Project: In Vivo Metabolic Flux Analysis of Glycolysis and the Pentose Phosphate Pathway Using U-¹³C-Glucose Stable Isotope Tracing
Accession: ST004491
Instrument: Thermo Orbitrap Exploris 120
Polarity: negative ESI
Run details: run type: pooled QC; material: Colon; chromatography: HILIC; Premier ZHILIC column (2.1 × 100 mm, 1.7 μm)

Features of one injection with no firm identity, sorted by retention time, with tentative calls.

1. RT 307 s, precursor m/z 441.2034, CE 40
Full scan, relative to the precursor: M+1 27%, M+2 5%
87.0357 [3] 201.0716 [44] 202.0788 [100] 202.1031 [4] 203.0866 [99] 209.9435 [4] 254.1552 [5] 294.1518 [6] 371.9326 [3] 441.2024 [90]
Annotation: Ranked ion formulas (unconfirmed): C24H29N2O6- (score 0.36, explains 75%).

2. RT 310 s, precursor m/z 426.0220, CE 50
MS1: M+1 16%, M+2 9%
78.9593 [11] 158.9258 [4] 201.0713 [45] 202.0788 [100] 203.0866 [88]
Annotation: Ranked ion formulas (unconfirmed): C17H18BrClN3O3- (score 0.46, explains 94%).

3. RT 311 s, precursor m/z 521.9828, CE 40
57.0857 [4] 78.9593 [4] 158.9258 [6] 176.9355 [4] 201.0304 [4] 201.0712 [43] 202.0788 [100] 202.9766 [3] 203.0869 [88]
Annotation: Ion formula C10H15N5O14P3-; adduct and structure open.

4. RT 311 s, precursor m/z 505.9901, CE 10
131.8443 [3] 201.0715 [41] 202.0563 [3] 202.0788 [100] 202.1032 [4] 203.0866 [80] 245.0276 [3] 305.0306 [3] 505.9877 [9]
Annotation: Probably not a sample metabolite as such: copper adduct ion, CuC13H18N3O12Cl-. Estimated probability 0.57.

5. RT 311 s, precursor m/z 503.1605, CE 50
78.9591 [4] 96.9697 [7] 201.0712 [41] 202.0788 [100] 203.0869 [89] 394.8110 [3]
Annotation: Ranked ion formulas (unconfirmed): C22H33O9P2- (score 0.39, explains 94%). The spectrum may be mixed.

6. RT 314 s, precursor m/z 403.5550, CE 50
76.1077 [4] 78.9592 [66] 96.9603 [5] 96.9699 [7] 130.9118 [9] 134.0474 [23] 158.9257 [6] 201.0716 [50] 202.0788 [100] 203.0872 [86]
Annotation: Likely multiply charged ion. Another ion of the same compound would help confirm this. Estimated probability 0.90.

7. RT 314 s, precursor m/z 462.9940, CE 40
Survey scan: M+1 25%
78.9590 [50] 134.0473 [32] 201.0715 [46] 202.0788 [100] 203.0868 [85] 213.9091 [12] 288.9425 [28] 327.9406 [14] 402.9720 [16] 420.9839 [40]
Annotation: Likely inorganic or metal-containing ion. Estimated probability 0.65.

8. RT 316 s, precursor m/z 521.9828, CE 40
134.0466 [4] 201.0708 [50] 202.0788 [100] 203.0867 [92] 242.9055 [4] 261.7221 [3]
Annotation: Ion formula C10H15N5O14P3-; adduct and structure open. The spectrum may be mixed.

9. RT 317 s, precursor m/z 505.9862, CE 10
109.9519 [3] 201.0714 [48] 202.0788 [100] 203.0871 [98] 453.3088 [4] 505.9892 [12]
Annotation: Probably not a sample metabolite as such: copper adduct ion, CuC13H18N3O12Cl-. Estimated probability 0.57.

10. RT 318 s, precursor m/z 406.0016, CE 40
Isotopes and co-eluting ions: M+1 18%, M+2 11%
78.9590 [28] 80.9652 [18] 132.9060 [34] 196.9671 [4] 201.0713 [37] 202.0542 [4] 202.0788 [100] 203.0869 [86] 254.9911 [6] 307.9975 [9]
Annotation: Probably not a sample metabolite as such: copper adduct ion, CuC14H17NO7S-. Estimated probability 0.52.

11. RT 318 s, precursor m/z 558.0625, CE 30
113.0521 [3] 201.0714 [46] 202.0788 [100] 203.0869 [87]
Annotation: Ion formula probably C15H22N5O14P2-. Estimated probability 0.66.
Ranked candidates for C15H23N5O14P2 [M-H]-: Adenosine 5'-diphosphoribose, Nc1ncnc2c1ncn2C1OC(COP(=O)(O)OP(=O)(O)OCC2OC(O)C(O)C2O)C(O)C1O 0.29; 1-(5-phospho-ribosyl)-5'-AMP, N=c1c2ncn(C3OC(COP(=O)(O)O)C(O)C3O)c2ncn1C1OC(COP(=O)(O)O)C(O)C1O 0.04; other 0.67

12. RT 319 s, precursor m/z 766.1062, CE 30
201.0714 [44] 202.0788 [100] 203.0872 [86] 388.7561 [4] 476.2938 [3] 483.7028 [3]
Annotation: Tentatively Coenzyme a, CC(C)(COP(=O)(O)OP(=O)(O)OCC1OC(n2cnc3c(N)ncnc32)C(O)C1OP(=O)(O)O)C(O)C(=O)NCCC(=O)NCCS or a related isomer (C21H36N7O16P3S, [M-H]-). A better scan would help confirm this. Estimated probability 0.69.
Ranked candidates for C21H36N7O16P3S [M-H]-: Coenzyme a, CC(C)(COP(=O)(O)OP(=O)(O)OCC1OC(n2cnc3c(N)ncnc32)C(O)C1OP(=O)(O)O)C(O)C(=O)NCCC(=O)NCCS 0.34; CC(C)(COP(=O)(O)OP(=O)(O)OCC1OC(n2cnc3c(N)ncnc32)C(OP(=O)(O)O)C1O)C(O)C(=O)NCCC(=O)NCCS 0.03; other 0.63

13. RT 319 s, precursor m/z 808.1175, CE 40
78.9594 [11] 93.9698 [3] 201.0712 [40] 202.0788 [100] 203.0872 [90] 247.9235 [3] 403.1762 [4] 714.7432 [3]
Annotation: [M-H]- of C23H38N7O17P3S; best candidate, uncertain: Acetyl-CoA, CC(=O)SCCNC(=O)CCNC(=O)C(O)C(C)(C)COP(=O)(O)OP(=O)(O)OCC1OC(n2cnc3c(N)ncnc32)C(O)C1OP(=O)(O)O. Estimated probability 0.56.
Ranked candidates for C23H38N7O17P3S [M-H]-: Acetyl-CoA, CC(=O)SCCNC(=O)CCNC(=O)C(O)C(C)(C)COP(=O)(O)OP(=O)(O)OCC1OC(n2cnc3c(N)ncnc32)C(O)C1OP(=O)(O)O 0.56; CC(=O)SCCNC(=O)CCNC(=O)C(O)C(C)(C)COP(=O)(O)OP(=O)(O)OCC1OC(n2cnc3c(N)ncnc32)C(OP(=O)(O)O)C1O 0.06; other 0.38
Peak formulas, by exact mass: m/z 78.9594 O3P-

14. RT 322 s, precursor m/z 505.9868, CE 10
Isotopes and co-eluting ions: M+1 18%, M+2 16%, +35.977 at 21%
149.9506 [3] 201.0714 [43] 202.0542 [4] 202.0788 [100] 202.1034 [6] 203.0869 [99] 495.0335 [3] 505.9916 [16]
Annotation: Probably not a sample metabolite as such: copper adduct ion, CuC13H18N3O12Cl-. Estimated probability 0.57.

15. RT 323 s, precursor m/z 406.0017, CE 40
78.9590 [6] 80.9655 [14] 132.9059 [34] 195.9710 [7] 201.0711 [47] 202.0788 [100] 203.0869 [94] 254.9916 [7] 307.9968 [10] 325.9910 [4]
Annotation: Probably not a sample metabolite as such: copper adduct ion, CuC14H17NO7S-. Estimated probability 0.52.

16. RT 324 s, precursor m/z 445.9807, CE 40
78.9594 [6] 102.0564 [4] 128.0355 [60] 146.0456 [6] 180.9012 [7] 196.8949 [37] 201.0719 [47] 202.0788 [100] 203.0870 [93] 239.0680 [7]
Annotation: Likely inorganic or metal-containing ion. A better scan would help confirm this. Estimated probability 0.78. The spectrum may be mixed.

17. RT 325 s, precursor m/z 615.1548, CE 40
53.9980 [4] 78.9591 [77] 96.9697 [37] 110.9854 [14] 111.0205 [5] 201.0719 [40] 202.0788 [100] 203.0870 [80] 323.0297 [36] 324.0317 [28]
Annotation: Ranked ion formulas (unconfirmed): C21H28N8O12P- (score 0.09, explains 94%). Small ions: 111.0205 C4H3N2O2-. The spectrum may be mixed.

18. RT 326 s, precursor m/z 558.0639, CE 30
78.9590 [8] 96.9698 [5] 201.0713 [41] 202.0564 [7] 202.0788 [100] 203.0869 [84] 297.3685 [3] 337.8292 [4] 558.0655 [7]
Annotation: Ion formula probably C15H22N5O14P2-. Estimated probability 0.66.
Ranked candidates for C15H23N5O14P2 [M-H]-: Adenosine 5'-diphosphoribose, Nc1ncnc2c1ncn2C1OC(COP(=O)(O)OP(=O)(O)OCC2OC(O)C(O)C2O)C(O)C1O 0.29; 1-(5-phospho-ribosyl)-5'-AMP, N=c1c2ncn(C3OC(COP(=O)(O)O)C(O)C3O)c2ncn1C1OC(COP(=O)(O)O)C(O)C1O 0.04; other 0.67
Peak formulas, by exact mass: m/z 558.0655 precursor; m/z 96.9698 H2O4P-; m/z 78.9590 O3P-

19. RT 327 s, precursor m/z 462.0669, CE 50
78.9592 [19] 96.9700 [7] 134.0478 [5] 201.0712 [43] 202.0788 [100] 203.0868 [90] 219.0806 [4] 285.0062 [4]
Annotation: Probably not a sample metabolite as such: copper adduct ion, CuC14H25NO12-. Estimated probability 0.53. The spectrum may be mixed.

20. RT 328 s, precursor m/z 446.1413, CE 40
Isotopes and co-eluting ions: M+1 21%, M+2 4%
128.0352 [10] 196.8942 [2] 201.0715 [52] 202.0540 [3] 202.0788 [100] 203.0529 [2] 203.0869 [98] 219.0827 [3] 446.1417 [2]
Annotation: Probably not a sample metabolite as such: copper adduct ion, CuC17H35O7S-. Estimated probability 0.62.

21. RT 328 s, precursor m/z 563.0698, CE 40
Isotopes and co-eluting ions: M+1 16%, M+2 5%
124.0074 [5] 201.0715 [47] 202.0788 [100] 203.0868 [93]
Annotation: Likely formula C16H26N2O16P2 ([M-H]-, ion C16H25N2O16P2-). A better scan would help confirm this. Estimated probability 0.72.

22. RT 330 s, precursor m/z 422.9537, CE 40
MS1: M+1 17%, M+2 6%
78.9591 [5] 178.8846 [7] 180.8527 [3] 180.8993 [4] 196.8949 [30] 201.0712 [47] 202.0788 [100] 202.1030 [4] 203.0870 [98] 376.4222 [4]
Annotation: Ranked ion formulas (unconfirmed): C17H12BrO6S- (score 0.51, explains 60%). If right, neutral C17H13BrO6S, [M-H]-.

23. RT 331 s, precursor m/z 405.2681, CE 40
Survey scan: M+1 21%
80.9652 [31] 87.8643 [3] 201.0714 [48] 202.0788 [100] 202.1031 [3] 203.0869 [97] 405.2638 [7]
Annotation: Ranked ion formulas (unconfirmed): C21H41O5S- (score 0.74, explains 95%). If right, neutral C21H42O5S, [M-H]-.

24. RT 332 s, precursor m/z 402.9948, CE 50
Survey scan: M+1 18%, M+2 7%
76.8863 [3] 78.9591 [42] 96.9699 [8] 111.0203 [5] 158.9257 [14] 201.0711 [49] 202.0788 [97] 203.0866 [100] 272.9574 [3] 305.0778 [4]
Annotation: Ion formula C9H13N2O12P2-; adduct and structure open. Some main peaks are unassigned, so the spectrum may be mixed.

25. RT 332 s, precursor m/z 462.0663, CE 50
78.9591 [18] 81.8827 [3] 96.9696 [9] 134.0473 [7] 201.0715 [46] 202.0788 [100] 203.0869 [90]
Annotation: Probably not a sample metabolite as such: copper adduct ion, CuC14H25NO12-. Estimated probability 0.53.

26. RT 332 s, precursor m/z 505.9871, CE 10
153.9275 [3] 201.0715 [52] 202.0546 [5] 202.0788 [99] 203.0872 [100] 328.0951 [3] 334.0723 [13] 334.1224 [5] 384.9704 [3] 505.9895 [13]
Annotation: Probably not a sample metabolite as such: copper adduct ion, CuC13H18N3O12Cl-. Estimated probability 0.57.

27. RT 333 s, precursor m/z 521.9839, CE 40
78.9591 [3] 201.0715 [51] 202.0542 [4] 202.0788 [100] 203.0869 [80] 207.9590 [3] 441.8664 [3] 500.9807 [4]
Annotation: Ion formula C10H15N5O14P3-; adduct and structure open.

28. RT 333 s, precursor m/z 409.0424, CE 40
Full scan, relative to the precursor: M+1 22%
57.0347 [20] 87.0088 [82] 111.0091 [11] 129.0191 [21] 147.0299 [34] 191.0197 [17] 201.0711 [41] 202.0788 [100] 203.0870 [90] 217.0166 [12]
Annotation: Probably not a sample metabolite as such: copper adduct ion, CuC14H20NO9-. Estimated probability 0.54.

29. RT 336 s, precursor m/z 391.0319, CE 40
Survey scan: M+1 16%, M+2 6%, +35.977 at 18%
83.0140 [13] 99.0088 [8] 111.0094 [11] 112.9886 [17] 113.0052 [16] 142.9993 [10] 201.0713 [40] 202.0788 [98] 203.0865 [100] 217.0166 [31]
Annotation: Small ions: 99.0088 C4H3O3-, 83.0140 C4H3O2-.

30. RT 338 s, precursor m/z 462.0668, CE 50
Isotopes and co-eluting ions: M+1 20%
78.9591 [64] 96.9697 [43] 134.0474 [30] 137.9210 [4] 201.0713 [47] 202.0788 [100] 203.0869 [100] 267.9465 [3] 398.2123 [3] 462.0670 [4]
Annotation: Probably not a sample metabolite as such: copper adduct ion, CuC14H25NO12-. Estimated probability 0.53.

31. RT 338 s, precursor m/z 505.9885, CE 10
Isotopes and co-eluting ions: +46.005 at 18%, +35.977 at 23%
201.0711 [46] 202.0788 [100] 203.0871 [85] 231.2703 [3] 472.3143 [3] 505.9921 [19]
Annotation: Probably not a sample metabolite as such: copper adduct ion, CuC13H18N3O12Cl-. Estimated probability 0.57.

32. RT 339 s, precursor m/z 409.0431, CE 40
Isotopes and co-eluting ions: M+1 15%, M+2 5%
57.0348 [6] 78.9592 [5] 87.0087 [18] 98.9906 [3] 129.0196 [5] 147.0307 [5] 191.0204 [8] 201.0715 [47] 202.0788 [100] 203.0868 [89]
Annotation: Probably not a sample metabolite as such: copper adduct ion, CuC14H20NO9-. Estimated probability 0.54.

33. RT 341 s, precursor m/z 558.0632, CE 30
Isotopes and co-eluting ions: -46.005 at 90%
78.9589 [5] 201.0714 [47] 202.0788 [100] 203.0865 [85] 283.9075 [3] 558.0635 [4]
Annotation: Ion formula probably C15H22N5O14P2-. Estimated probability 0.66.
Peak formulas, by exact mass: m/z 558.0635 precursor; m/z 78.9589 O3P-

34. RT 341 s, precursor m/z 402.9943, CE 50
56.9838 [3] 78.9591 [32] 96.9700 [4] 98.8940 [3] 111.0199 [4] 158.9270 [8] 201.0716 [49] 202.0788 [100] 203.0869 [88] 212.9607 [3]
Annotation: Ion formula C9H13N2O12P2-; adduct and structure open. Some main peaks are unassigned, so the spectrum may be mixed. The spectrum may be mixed.
